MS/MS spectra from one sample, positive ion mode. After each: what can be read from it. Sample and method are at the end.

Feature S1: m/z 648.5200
337.274 999 C21H37O3+ | 613.483 853 C39H65O5+ (H2O + NH3 lost) | 277.216 663 C18H29O2+ | 179.146 654 | 81.071 644 C6H9+ | 95.086 605 C7H11+ | 93.070 500 C7H9+ | 614.484 460 | 121.103 350 | 107.086 350 C8H11+ | 135.117 323 C10H15+ | 109.102 323 C8H13+ | 351.253 274 C21H35O4+ | 133.101 270 C10H13+ | 83.086 239 C6H11+ | 105.070 227 C8H9+ | 536.301 224 | 79.056 206
Interpretation: Best ion formula, uncertain: C39H70NO6+. Elutes at 389 s.

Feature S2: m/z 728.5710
262.253 999 C18H32N+ | 184.073 248 C9H12O4+• | 599.503 232 C39H67O4+ | 601.517 216 | 81.070 203 C6H9+ | 95.086 202 C7H11+ | 263.257 186 | 530.494 151 C35H64NO2+ | 600.507 135 | 109.101 104 C8H13+ | 121.101 95 C9H13+ | 548.503 87 C35H66NO3+ | 135.117 82 C10H15+ | 250.253 82 C17H32N+ | 531.496 80 C39H63+ | 93.070 80 C7H9+ | 280.263 78 C18H34NO+ | 107.086 69 C8H11+
Interpretation: Tentatively the lipid HexCer 35:2;O3 (C41H77NO9, [M+H]+). Estimated probability 0.84. Elutes at 394 s.

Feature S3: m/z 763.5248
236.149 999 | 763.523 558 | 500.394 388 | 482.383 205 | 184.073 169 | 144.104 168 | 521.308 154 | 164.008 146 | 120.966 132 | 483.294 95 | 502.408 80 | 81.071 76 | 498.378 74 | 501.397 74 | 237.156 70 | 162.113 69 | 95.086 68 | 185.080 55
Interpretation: By mass alone: 162.113 C7H16NO3+, 95.086 C7H11+, 81.071 C6H9+. Elutes at 419 s.

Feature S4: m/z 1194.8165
219.174 999 C15H23O+ (piece *Cc1cc(C(C)(C)C)c(O)c(C(C)(C)C)c1) | 563.227 602 | 163.114 384 | 619.289 298 | 675.354 270 C40H51O9+ | 259.169 260 C17H23O2+ | 729.292 231 C41H45O12+ | 731.414 220 C44H59O9+ | 564.231 217 | 107.051 198 | 220.178 156 | 260.172 124 | 676.357 117 | 205.122 114 C13H17O2+ | 149.060 112 C9H9O2+ | 620.293 106 | 415.175 104 C23H27O7+ | 732.419 92
Interpretation: Likely Antioxidant 1010, CC(C)(C)c1cc(CCC(=O)OCC(COC(=O)CCc2cc(C(C)(C)C)c(O)c(C(C)(C)C)c2)(COC(=O)CCc2cc(C(C)(C)C)c(O)c(C(C)(C)C)c2)COC(=O)CCc2cc(C(C)(C)C)c(O)c(C(C)(C)C)c2)cc(C(C)(C)C)c1O (C73H108O12, [M+NH4]+). This ion alone may not settle the call. Estimated probability 0.88. Elutes at 417 s.

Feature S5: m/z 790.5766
790.581 999 C46H81NO7P+ (precursor) | 184.073 126 C5H15NO4P+ | 146.984 22 C4H4O4P+ | 236.152 22 | 86.098 19 | 95.086 16 C7H11+ | 185.078 16 | 186.114 15 | 369.945 14 | 665.688 13 | 335.265 13 | 251.229 13 | 85.102 12 | 89.061 12 | 87.045 11 C4H7O2+ | 148.003 11 | 139.904 11 | 121.155 10
Interpretation: C46H81NO7P+; most likely C46H80NO7P as [M+H]+. No structure assigned. Class: Glycerophospholipids. A better scan would help confirm this. Estimated probability 0.74. Elutes at 415 s.

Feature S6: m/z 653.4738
653.473 999 C39H66NaO6+ (precursor) | 317.209 390 C18H30NaO3+ | 373.235 125 C21H34NaO4+ | 318.212 76 | 337.275 34 C21H37O3+ | 374.237 34 | 81.070 30 C6H9+ | 95.087 25 | 317.175 23 C19H25O4+
Interpretation: Best ion formula, uncertain: C39H66NaO6+. Elutes at 389 s.

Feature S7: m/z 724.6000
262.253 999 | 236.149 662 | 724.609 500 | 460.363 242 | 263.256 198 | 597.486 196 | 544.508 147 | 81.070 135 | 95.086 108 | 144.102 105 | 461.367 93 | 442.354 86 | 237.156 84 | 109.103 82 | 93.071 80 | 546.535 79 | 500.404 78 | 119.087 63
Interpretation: By mass alone: 144.102 C7H14NO2+, 95.086 C7H11+, 81.070 C6H9+. Elutes at 415 s.

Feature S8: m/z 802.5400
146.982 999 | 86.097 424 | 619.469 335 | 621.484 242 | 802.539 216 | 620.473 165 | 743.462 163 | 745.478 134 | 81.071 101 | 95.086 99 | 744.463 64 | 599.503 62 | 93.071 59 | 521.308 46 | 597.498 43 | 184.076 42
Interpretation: By mass alone: 95.086 C7H11+, 86.097 C5H12N+, 81.071 C6H9+. Elutes at 418 s.

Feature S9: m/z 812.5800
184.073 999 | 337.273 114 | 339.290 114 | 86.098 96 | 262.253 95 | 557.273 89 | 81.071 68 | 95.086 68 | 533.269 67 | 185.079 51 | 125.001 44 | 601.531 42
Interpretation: By mass alone: 95.086 C7H11+, 81.071 C6H9+. Elutes at 425 s.

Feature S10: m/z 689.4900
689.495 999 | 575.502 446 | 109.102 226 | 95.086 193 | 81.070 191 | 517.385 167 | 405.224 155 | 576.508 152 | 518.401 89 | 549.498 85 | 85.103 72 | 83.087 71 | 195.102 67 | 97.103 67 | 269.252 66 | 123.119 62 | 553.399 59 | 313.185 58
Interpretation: By mass alone: 109.102 C8H13+, 95.086 C7H11+, 81.070 C6H9+. Elutes at 400 s.

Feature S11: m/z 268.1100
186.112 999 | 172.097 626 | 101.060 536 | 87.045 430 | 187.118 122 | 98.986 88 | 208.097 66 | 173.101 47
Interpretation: By mass alone: 101.060 C5H9O2+, 87.045 C4H7O2+. Elutes at 392 s.

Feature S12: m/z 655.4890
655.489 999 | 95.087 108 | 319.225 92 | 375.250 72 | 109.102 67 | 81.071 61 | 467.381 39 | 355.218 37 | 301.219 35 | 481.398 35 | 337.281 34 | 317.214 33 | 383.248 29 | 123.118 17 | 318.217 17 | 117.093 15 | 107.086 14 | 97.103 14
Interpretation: Best ion formula, uncertain: C39H68NaO6+. This ion alone may not settle the call. Elutes at 386 s.

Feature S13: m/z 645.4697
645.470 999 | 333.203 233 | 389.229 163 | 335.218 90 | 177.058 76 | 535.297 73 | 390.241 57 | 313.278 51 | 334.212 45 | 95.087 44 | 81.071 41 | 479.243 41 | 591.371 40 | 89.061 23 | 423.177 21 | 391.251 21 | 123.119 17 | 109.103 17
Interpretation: Best ion formula, uncertain: C37H66NaO7+. A better scan would help confirm this. Elutes at 390 s.

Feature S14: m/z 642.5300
507.404 999 | 313.273 882 C19H37O3+ | 95.086 599 C7H11+ | 81.071 487 C6H9+ | 109.101 433 C8H13+ | 508.410 381 | 93.071 366 C7H9+ | 467.372 305 C28H51O5+ | 83.087 288 | 107.086 280 C8H11+ | 314.277 258 | 294.219 218 C18H30O3+• | 277.221 207 | 121.103 197 | 85.103 195 | 283.269 180 | 149.135 173 | 79.056 171
Interpretation: Best ion formula, uncertain: C37H72NO7+. Estimated probability 0.51. Elutes at 385 s.

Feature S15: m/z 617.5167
617.517 999 C39H69O5+ (precursor) | 95.086 651 C7H11+ | 81.070 622 C6H9+ | 109.101 346 C8H13+ | 599.502 330 C39H67O4+ (H2O lost) | 93.070 291 C7H9+ | 121.101 277 C9H13+ | 337.274 258 C21H37O3+ | 97.102 234 C7H13+ | 107.086 222 C8H11+ | 135.117 207 C10H15+ | 83.086 202 C6H11+ | 339.290 195 C21H39O3+ | 123.117 184 C9H15+ | 133.101 172 C10H13+ | 119.086 169 C9H11+ | 149.133 156 C11H17+ | 600.507 149
Interpretation: Best ion formula, uncertain: C39H69O5+. Estimated probability 0.70. Elutes at 387 s.

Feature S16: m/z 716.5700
264.268 999 C18H34N+ | 575.503 210 C37H67O4+ | 265.272 182 | 184.073 173 C9H12O4+• | 252.269 152 C17H34N+ | 518.494 149 C34H64NO2+ | 95.086 148 C7H11+ | 81.071 127 C6H9+ | 519.496 83 | 109.103 75 | 536.503 75 C34H66NO3+ | 576.504 75 | 282.279 71 C18H36NO+ | 497.281 68 | 195.003 60 | 83.087 56 | 93.070 47 C7H9+ | 455.195 47
Interpretation: Tentatively the lipid HexCer 34:1;O3 (C40H77NO9, [M+H]+). Estimated probability 0.70. Elutes at 403 s.

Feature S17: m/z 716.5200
575.503 999 C37H67O4+ | 184.074 554 C5H15NO4P+ | 81.071 397 C6H9+ | 576.506 387 | 95.087 367 | 195.003 341 | 109.103 261 | 601.516 224 | 83.087 141 | 85.103 123 | 577.527 118 | 97.102 114 C7H13+ | 574.502 110 | 93.071 100 C7H9+ | 79.055 99 | 602.530 99 C35H73NO4P+ | 89.061 62 | 117.092 60 C6H13O2+
Interpretation: Ion formula C39H75NO8P+; adduct and structure open. Class: Glycerophospholipids. A better scan would help confirm this. Estimated probability 0.96. Elutes at 424 s.

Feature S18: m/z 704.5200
575.503 999 C37H67O4+ | 576.507 523 | 95.086 282 C7H11+ | 81.070 227 C6H9+ | 577.513 163 | 109.102 157 C8H13+ | 83.086 105 C6H11+ | 85.103 91 | 123.117 85 C9H15+ | 169.026 85 C4H10O5P+ | 97.103 72 | 107.087 49 | 121.103 45 | 563.508 43 | 263.241 43 | 93.071 43 | 133.103 42 | 239.238 41 C16H31O+
Interpretation: C38H75NO8P+; most likely C38H71O8P as [M+NH4]+. No structure assigned. Class: Glycerophospholipids. Estimated probability 0.96. Elutes at 384 s.
Candidates for C38H71O8P [M+NH4]+, with the chance of each: CCCCCC=CCC=CCCCCCCCC(=O)OC(COC(=O)CCCCCCCCCCCCCCC)COP(=O)(O)OC: 0.30; CCCCCC=CCC=CCCCCCCCC(=O)OCC(COP(=O)(O)OC)OC(=O)CCCCCCCCCCCCCCC (in silico): 0.04; something else: 0.66

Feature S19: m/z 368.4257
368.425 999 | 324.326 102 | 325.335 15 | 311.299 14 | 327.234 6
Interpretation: Best ion formula, uncertain: C25H54N+. A better scan would help confirm this. Elutes at 391 s.

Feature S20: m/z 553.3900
313.181 999 C15H30NaO3S+ | 553.398 353 | 262.253 240 | 314.184 196 | 263.260 88 | 109.103 87 | 81.071 72 | 311.297 62
Interpretation: [M+Na]+ of C30H58O5S; probably CCCCCCCCCCCCOC(=O)CCSCCC(=O)OCCCCCCC(O)CCCCC or a near isomer. This ion alone may not settle the call. Estimated probability 0.81. Elutes at 413 s.

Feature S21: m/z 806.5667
146.982 999 C2H5NaO4P+ | 86.097 425 C5H12N+ | 623.500 362 | 184.073 263 | 747.490 247 | 806.565 240 C44H82NNaO8P+ (precursor) | 624.505 209 | 748.495 120 | 95.086 114 C7H11+ | 81.070 105 C6H9+ | 622.490 96 | 601.518 80 C37H70NaO4+ | 625.528 64 | 109.103 60 | 749.523 60
Interpretation: C44H82NNaO8P+; most likely C44H82NO8P as [M+Na]+. No structure assigned. Class: Glycerophospholipids. Estimated probability 0.82. Elutes at 419 s.

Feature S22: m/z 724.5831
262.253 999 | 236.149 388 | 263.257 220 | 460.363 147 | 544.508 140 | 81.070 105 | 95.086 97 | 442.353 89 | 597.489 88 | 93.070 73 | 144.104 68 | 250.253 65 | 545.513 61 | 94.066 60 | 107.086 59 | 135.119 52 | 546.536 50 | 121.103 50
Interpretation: By mass alone: 107.086 C8H11+, 95.086 C7H11+, 94.066 C6H8N+, 93.070 C7H9+, 81.070 C6H9+. Elutes at 413 s.

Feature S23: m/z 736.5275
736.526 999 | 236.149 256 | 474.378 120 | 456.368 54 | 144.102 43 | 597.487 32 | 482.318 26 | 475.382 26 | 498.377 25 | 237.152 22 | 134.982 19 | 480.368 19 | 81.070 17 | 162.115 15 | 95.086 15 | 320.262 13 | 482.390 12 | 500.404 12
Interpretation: By mass alone: 144.102 C7H14NO2+, 95.086 C7H11+, 81.070 C6H9+. Elutes at 386 s.

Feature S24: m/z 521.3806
521.381 999 C29H54NaO6+ (precursor) | 355.284 315 | 377.266 272 C21H38NaO4+ | 127.112 250 C8H15O+ | 327.253 175 C19H35O4+ | 349.235 139 C19H34NaO4+ | 356.288 88 | 155.143 84 C10H19O+ | 109.102 59 C8H13+ | 378.269 58 | 95.086 58 C7H11+ | 81.070 51 C6H9+ | 328.256 44 | 85.103 37 | 350.245 27 | 128.117 23
Interpretation: Best ion formula, uncertain: C29H54NaO6+. Elutes at 398 s.

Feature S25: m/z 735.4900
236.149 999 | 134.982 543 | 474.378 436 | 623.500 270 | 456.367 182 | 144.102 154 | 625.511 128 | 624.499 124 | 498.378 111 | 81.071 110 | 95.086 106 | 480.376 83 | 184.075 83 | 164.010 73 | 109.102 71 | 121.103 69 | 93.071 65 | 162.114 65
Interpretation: Best ion formula, uncertain: C40H73NaO8P+. This ion alone may not settle the call. Elutes at 429 s.

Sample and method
Species: Zea mays
Instrument: Q-Exactive
Study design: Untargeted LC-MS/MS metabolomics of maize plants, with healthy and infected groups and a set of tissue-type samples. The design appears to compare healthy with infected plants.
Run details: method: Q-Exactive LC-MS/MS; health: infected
Study: 3D-Maize I
